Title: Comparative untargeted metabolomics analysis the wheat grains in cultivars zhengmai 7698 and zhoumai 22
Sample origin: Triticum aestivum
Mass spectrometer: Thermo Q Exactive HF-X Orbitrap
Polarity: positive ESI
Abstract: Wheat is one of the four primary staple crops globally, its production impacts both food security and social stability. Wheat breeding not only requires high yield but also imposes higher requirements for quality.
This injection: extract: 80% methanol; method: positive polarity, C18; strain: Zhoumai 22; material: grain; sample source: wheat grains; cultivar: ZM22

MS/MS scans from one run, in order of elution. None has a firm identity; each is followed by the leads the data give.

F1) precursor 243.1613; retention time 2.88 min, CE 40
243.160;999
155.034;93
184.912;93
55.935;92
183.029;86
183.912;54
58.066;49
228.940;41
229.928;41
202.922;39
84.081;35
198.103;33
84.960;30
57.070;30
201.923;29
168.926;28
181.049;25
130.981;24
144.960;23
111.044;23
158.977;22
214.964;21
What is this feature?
Best ion formula, uncertain: C12H21N2O3+. The selected precursor is its M+2 isotope peak. The spectrum may be mixed.

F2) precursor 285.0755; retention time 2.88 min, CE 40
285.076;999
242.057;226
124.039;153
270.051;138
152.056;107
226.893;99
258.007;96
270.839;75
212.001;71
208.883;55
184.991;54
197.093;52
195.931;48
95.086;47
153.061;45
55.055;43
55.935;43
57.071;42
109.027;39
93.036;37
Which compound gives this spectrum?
Composition C16H13O5+; not identified further.

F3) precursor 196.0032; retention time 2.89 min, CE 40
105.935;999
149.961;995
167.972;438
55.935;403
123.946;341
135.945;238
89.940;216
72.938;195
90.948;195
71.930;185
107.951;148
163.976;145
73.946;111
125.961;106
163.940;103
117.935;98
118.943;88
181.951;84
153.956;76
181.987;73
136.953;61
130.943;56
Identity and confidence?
Reads as inorganic or metal-containing ion. Confidence 0.80.

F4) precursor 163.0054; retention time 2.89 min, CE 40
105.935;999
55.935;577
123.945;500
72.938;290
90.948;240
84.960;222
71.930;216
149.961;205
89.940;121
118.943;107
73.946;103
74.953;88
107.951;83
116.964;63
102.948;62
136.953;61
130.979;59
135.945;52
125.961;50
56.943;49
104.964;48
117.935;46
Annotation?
Reads as inorganic or metal-containing ion. Confidence 0.80. The spectrum may be mixed.

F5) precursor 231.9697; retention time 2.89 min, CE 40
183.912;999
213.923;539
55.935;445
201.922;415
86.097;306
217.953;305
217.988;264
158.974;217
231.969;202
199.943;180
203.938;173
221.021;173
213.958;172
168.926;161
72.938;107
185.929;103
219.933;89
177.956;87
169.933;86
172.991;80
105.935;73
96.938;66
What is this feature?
Reads as inorganic or metal-containing ion. Confidence 0.80. The spectrum may be mixed.

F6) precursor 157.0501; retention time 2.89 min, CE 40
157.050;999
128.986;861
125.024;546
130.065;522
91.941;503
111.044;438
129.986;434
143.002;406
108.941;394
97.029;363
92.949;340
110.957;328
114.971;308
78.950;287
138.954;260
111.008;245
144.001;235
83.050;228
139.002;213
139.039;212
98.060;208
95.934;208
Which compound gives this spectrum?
Neutral losses: CH4O to 125.024, CH2O2 to 111.044, C2H4O2 to 97.029. By mass alone: 139.039 C7H7O3+, 125.024 C6H5O3+, 111.008 C5H3O3+, 97.029 C5H5O2+, 83.050 C5H7O+. The spectrum may be mixed.

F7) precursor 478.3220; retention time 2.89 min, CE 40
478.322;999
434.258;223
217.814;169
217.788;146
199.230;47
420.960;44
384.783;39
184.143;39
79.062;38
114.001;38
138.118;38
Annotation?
Best ion formula, uncertain: C33H40N3+.

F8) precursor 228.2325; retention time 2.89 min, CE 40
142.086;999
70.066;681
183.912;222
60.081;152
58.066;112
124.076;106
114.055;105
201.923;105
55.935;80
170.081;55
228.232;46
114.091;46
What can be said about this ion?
By mass alone: 70.066 C4H8N+, 60.081 C3H10N+, 58.066 C3H8N+. Often a marker: 70.066 (proline immonium); isomers are possible. The spectrum may be mixed.
